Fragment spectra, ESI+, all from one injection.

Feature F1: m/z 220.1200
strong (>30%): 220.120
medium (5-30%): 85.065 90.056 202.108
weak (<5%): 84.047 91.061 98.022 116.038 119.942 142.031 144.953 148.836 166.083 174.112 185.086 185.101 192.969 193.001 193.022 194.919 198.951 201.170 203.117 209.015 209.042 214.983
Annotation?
Ion formula probably C9H18NO5+. Elutes at 1.5 min.

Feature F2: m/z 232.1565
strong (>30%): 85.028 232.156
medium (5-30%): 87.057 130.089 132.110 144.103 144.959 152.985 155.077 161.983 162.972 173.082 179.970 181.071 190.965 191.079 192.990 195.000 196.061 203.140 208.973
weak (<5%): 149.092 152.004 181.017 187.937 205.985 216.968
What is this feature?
The ion is C11H22NO4+. A better scan would help confirm this. Elutes at 1.5 min.

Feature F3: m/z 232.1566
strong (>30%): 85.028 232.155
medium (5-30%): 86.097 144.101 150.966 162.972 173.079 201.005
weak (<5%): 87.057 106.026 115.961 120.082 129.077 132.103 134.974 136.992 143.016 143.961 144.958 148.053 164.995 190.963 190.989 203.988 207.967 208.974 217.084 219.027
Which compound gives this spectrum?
Ion formula probably C11H22NO4+. Elutes at 1.5 min.

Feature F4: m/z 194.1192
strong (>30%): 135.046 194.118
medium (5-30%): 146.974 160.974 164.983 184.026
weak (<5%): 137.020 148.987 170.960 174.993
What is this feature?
The ion is C11H16NO2+. A better scan would help confirm this. Elutes at 1.5 min.

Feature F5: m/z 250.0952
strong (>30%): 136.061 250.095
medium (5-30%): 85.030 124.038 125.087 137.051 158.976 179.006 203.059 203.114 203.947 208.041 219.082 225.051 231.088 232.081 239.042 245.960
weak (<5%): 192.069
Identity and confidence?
Ion formula probably C10H12N5O3+. Confidence 0.60. Elutes at 1.5 min.
Possible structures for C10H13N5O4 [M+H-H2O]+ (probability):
- 0.19 Adenosine, Nc1ncnc2c1ncn2C1OC(CO)C(O)C1O
- 0.81 something else
Peaks:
- 250.095 C10H12N5O3+ precursor
- 136.061 C5H6N5+
- 85.030 C4H5O2+

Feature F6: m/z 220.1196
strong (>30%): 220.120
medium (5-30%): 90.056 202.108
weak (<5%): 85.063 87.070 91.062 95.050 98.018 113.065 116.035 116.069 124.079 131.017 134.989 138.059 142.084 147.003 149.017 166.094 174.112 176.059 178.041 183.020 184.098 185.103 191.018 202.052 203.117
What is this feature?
Likely pantothenic acid, CC(C)(CO)C(O)C(=O)NCCC(=O)O (C9H17NO5, [M+H]+). Class: Organooxygen compounds. A better scan would help confirm this. Confidence 0.85. Elutes at 1.5 min.
Possible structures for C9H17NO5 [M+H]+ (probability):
- 0.85 pantothenic acid, CC(C)(CO)C(O)C(=O)NCCC(=O)O
- 0.15 something else
Peaks:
- 220.120 C9H18NO5+ precursor
- 202.108 C9H16NO4+ (H2O lost)
- 184.098 C9H14NO3+ (2 H2O lost)
- 174.112 C8H16NO3+ (CH2O2 lost)
- 116.035 C4H6NO3+
- 95.050 C6H7O+
- 90.056 C3H8NO2+

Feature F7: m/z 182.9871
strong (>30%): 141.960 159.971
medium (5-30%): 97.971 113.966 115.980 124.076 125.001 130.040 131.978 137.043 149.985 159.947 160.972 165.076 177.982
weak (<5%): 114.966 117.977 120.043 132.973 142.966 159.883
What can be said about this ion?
Likely inorganic or metal-containing ion. Confidence 0.80. Elutes at 1.5 min.

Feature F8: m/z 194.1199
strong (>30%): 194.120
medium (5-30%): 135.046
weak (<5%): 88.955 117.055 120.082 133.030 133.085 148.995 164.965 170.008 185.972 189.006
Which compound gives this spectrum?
Losses from the precursor: C3H9N to 135.046. Fragments with one fitting formula: 120.082 C8H10N+. No formula scored well. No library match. Elutes at 1.5 min.

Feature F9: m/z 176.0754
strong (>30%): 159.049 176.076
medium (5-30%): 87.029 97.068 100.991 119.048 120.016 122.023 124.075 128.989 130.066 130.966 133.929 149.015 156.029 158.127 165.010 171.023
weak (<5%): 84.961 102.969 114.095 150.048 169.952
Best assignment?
The ion is C7H14NO2S+. A better scan would help confirm this. Elutes at 1.5 min.

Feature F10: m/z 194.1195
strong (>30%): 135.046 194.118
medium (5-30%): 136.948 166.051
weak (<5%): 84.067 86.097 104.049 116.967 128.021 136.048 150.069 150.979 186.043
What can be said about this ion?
Ion formula probably C11H16NO2+. A better scan would help confirm this. Confidence 0.86. Elutes at 1.5 min.
Possible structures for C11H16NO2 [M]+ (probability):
- 0.12 (4-carboxyphenyl)methyl-trimethylazanium, C[N+](C)(C)Cc1ccc(C(=O)O)cc1
- 0.06 C[N+](C)(C)CC(=O)c1ccc(O)cc1 (in silico)
- 0.82 something else
Peaks:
- 194.118 C11H16NO2+ precursor
- 135.046 C8H7O2+ (C3H9N lost)
- 104.049 C7H6N+ (C4H10O2 lost)
- 86.097 C5H12N+

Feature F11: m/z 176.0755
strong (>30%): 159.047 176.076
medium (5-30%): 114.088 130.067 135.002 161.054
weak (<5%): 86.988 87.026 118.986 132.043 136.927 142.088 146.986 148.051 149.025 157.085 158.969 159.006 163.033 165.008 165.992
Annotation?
The ion is C7H14NO2S+. A better scan would help confirm this. Elutes at 1.5 min.

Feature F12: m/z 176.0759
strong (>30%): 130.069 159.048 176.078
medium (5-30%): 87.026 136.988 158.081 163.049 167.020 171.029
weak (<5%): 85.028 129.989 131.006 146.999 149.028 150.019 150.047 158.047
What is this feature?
Ranked ion formulas (unconfirmed): C7H14NO2S+, score 0.53. The first would be C7H13NO2S as [M+H]+. Under C7H14NO2S+: peaks explained: 159.048 C7H11O2S+, 130.069 C6H12NS+, 87.026 C4H7S+, 85.028 C4H5O2+. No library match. Elutes at 1.6 min.

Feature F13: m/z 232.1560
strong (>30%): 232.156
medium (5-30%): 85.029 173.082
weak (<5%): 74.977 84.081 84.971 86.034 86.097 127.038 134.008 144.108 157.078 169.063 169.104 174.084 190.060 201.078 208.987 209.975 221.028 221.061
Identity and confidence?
The ion is C11H22NO4+. A better scan would help confirm this. Confidence 0.98. Elutes at 1.6 min.
Peaks:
- 232.156 C11H22NO4+ precursor
- 173.082 C8H13O4+ (C3H9N lost)
- 85.029 C4H5O2+

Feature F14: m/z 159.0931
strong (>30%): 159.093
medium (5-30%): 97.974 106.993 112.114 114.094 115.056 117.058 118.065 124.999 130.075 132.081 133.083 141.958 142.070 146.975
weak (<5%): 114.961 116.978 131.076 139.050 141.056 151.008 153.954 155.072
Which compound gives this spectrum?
The ion is C10H11N2+. A better scan would help confirm this. Elutes at 1.7 min.

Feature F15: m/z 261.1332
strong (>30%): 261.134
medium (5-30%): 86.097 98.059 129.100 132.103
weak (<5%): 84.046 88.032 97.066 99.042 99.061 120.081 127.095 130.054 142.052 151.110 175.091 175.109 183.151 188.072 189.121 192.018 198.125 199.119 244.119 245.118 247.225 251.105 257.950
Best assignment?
Fragments with one fitting formula: 132.103 C6H14NO2+, 97.066 C6H9O+, 86.097 C5H12N+, 84.046 C4H6NO+. Commonly read as 86.097 (leucine or isoleucine immonium), though other structures fit. No formula scored well. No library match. Elutes at 1.7 min.

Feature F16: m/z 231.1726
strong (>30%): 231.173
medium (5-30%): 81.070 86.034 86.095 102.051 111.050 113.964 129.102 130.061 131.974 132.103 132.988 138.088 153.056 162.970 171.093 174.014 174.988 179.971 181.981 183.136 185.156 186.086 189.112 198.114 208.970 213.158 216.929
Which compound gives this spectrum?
Fragments with one fitting formula: 132.103 C6H14NO2+, 81.070 C6H9+. No formula scored well. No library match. Elutes at 1.7 min.

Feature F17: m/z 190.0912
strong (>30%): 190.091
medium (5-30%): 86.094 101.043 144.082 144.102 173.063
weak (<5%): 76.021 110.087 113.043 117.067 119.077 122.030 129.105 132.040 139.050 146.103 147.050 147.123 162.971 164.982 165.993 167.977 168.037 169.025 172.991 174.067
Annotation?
Ion formula probably C8H16NO2S+. A better scan would help confirm this. Elutes at 1.8 min.

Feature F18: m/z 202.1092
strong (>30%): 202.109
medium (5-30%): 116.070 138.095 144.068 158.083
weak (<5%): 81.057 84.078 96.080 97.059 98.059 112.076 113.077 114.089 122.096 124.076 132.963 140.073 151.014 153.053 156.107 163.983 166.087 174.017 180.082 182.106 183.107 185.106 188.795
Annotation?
The ion is C9H16NO4+. A better scan would help confirm this. Elutes at 1.9 min.

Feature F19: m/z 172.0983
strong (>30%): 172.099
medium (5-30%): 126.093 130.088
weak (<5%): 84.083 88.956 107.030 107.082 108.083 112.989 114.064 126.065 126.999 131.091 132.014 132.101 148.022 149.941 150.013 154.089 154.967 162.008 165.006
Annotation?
Likely formula C8H13NO3 ([M+H]+, ion C8H14NO3+). A better scan would help confirm this. Confidence 0.78. Elutes at 1.9 min.
Peaks:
- 172.099 C8H14NO3+ precursor
- 130.088 C6H12NO2+ (C2H2O lost)
- 126.093 C7H12NO+ (CH2O2 lost)

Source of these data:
Organism or sample type: Mus musculus
Acquired on: Bruker impact HD (Q-TOF)
Material: fetal brain
Time: embryonic day 17.5
Dataset: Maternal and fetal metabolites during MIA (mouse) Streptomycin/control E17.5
